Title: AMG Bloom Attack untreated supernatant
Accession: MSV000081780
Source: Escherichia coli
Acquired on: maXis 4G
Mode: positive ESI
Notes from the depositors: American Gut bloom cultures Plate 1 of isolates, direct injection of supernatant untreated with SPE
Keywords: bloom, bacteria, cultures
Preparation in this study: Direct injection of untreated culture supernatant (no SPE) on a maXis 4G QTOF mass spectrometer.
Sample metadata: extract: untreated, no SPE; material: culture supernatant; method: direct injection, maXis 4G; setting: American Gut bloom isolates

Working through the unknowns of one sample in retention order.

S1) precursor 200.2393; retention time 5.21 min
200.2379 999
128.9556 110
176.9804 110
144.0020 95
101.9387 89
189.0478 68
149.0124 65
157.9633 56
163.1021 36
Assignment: Best ion formula, uncertain: C13H30N+. This scan alone may not settle the call.

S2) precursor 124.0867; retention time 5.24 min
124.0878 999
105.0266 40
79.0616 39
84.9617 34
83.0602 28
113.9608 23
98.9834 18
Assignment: Ion formula C6H10N3+; adduct and structure open. This scan alone may not settle the call.

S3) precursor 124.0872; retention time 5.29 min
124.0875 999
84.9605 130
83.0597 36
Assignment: Ion formula C6H10N3+; adduct and structure open. This scan alone may not settle the call.

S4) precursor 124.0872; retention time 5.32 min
124.0875 999 C6H10N3+ (precursor)
83.0614 77 C4H7N2+ (loss of C2H3N)
106.0710 43
Assignment: Ion formula C6H10N3+; adduct and structure open. This scan alone may not settle the call. Estimated probability 0.98.

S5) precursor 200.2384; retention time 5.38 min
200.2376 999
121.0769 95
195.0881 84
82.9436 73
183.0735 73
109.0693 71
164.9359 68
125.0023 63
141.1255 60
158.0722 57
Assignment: Best ion formula, uncertain: C13H30N+. This scan alone may not settle the call.

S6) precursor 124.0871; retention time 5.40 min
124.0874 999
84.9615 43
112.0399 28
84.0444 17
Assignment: Best ion formula, uncertain: C6H10N3+.

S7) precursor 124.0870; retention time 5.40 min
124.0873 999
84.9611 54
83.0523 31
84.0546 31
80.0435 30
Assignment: Ion C6H10N3+, likely [M+H]+ of C6H9N3; structure open.

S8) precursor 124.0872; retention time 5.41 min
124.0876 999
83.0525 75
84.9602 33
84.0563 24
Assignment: Ion C6H10N3+, likely [M+H]+ of C6H9N3; structure open.

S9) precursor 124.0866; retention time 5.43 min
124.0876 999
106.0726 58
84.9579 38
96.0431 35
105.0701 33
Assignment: Best ion formula, uncertain: C6H10N3+.

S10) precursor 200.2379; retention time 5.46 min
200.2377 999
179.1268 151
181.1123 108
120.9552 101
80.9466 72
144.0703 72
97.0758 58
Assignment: Best ion formula, uncertain: C13H30N+.

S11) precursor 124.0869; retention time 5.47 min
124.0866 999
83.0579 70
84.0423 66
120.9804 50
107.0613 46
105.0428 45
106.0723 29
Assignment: Ion formula C6H10N3+; adduct and structure open. This scan alone may not settle the call.

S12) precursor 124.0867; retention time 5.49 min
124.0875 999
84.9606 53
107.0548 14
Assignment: Ion formula C6H10N3+; adduct and structure open. This scan alone may not settle the call.

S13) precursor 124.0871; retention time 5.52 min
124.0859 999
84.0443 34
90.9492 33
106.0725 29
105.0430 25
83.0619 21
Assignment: Best ion formula, uncertain: C6H10N3+.

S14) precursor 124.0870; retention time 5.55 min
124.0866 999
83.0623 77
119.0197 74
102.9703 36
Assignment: Best ion formula, uncertain: C6H10N3+.

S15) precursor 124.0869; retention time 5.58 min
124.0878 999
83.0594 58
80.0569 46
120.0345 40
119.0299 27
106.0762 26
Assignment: Ion formula C6H10N3+; adduct and structure open.

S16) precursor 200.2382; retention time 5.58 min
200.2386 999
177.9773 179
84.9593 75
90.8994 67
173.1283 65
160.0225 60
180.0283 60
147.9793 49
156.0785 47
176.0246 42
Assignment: Best ion formula, uncertain: C13H30N+.

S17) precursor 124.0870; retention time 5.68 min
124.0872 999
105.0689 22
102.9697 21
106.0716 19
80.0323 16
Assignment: Ion C6H10N3+, likely [M+H]+ of C6H9N3; structure open.

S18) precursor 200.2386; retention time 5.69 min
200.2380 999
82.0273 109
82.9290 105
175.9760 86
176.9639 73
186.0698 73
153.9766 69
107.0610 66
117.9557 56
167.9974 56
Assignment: Best ion formula, uncertain: C13H30N+. This scan alone may not settle the call.

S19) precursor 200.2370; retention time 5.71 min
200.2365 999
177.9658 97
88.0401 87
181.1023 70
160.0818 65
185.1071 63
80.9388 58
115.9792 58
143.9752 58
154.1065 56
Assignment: Best ion formula, uncertain: C13H30N+. This scan alone may not settle the call.

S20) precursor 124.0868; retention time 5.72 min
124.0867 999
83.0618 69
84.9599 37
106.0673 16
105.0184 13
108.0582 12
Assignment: Ion formula C6H10N3+; adduct and structure open. This scan alone may not settle the call.

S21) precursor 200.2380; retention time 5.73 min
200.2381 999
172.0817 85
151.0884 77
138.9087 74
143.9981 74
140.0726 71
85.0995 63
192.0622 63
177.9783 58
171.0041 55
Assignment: Best ion formula, uncertain: C13H30N+.

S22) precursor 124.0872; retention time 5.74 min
124.0861 999 C6H10N3+ (precursor)
83.0597 66 C4H7N2+ (loss of C2H3N)
107.0352 23
Assignment: Ion formula C6H10N3+; adduct and structure open. This scan alone may not settle the call. Estimated probability 0.91.

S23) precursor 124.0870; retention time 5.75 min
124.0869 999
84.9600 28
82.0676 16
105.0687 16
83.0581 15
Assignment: Ion formula C6H10N3+; adduct and structure open.

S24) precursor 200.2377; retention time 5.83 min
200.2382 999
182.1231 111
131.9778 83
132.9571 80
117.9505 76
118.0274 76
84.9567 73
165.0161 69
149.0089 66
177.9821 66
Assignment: Best ion formula, uncertain: C13H30N+.

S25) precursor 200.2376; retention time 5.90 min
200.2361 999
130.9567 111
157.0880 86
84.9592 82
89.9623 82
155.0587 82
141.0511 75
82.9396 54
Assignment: Best ion formula, uncertain: C13H30N+.

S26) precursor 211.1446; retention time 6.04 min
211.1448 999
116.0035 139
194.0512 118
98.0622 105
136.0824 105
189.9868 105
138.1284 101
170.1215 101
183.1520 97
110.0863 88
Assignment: Best ion formula, uncertain: C11H19N2O2+.

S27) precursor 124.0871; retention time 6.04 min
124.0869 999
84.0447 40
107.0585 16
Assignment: Ion formula C6H10N3+; adduct and structure open. This scan alone may not settle the call.

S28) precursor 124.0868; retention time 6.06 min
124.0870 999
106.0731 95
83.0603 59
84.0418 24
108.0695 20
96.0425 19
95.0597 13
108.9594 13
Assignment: Ion formula C6H10N3+; adduct and structure open. This scan alone may not settle the call.

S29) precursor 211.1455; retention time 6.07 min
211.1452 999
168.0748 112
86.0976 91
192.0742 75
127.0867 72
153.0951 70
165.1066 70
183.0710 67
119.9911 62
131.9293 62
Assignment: Ion formula C11H19N2O2+; adduct and structure open. This scan alone may not settle the call.

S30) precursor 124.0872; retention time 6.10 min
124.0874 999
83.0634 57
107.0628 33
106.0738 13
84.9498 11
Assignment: Ion formula C6H10N3+; adduct and structure open. This scan alone may not settle the call.
